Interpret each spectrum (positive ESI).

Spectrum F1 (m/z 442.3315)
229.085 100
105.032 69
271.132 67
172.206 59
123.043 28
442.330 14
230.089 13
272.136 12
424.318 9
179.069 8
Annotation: Candidate ion formulas, none certain: C28H44NO3+ (score 0.81, explains 89%). Top candidate: [M+H]+ of C28H43NO3. Assuming C28H44NO3+: main product ions: 424.318 C28H42NO2+, 271.132 C17H19O3+, 229.085 C14H13O3+, 179.069 C10H11O3+, 172.206 C11H26N+, 123.043 C7H7O2+, 105.032 C7H5O+. tR 577 s.

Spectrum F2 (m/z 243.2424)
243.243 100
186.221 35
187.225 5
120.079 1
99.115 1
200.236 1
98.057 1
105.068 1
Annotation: Candidate ion formulas, none certain: C14H31N2O+ (score 0.56, explains 84%). Top candidate: [M+H]+ of C14H30N2O. tR 624 s.

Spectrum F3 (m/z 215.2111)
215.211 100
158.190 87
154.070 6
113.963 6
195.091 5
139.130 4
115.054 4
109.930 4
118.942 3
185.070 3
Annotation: Low-mass fragments fit 158.190 C10H24N+. Candidate ion formulas, none certain: C12H27N2O+ (score 0.13, explains 33%). tR 541 s.

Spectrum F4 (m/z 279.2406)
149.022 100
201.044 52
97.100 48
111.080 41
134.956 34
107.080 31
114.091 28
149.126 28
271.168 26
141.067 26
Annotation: Best ion formula, uncertain: C15H32N2NaO+. This ion alone may not settle the call. Some main peaks are unassigned, so the spectrum may be mixed. tR 652 s.

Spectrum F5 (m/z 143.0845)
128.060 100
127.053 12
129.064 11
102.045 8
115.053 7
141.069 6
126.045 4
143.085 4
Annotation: Best ion formula, uncertain: C11H11+. This spectrum alone may not be enough to confirm it. tR 477 s.
Annotated peaks: 143.085: C11H11+ precursor; 127.053: C10H7+ loss of CH4; 115.053: C9H7+ loss of C2H4

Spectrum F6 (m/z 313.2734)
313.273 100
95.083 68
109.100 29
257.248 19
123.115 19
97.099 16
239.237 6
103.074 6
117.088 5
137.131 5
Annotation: Probably MG 16:0, C19H38O4, as [M+H-H2O]+. tR 758 s.
Annotated peaks: 313.273: C19H37O3+ precursor; 257.248: C16H33O2+ loss of C3H4O; 239.237: C16H31O+ loss of C3H6O2; 137.131: C10H17+; 123.115: C9H15+; 109.100: C8H13+; 103.074: C5H11O2+; 97.099: C7H13+; 95.083: C7H11+

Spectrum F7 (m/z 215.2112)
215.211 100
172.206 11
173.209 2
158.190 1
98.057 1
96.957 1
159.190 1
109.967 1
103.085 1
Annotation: Neutral losses: HNCO to 172.206. Low-mass fragments fit 172.206 C11H26N+, 158.190 C10H24N+. Candidate ion formulas, none certain: C12H27N2O+ (score 0.24, explains 52%). tR 546 s.

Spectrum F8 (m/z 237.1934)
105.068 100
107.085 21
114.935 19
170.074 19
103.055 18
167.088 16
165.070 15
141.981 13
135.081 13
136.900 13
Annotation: Candidate ion formulas, none certain: C14H25N2O+ (score 0.13, explains 36%). tR 542 s.

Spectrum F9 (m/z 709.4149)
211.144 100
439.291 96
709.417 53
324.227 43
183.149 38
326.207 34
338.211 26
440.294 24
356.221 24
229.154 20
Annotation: Unassigned. tR 438 s.

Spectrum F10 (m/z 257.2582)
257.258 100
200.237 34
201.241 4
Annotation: C15H33N2O+; most likely C15H32N2O as [M+H]+. No structure assigned. A better scan would help confirm this. tR 648 s.
Annotated peaks: 257.258: C15H33N2O+ precursor; 200.237: C13H30N+ loss of C2H3NO

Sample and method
Species: Photorhabdus
Acquired on: impact
Preparation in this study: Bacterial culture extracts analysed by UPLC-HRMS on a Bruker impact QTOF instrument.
Project: Xenorhabdus Photorhabdus GoetheUni
MassIVE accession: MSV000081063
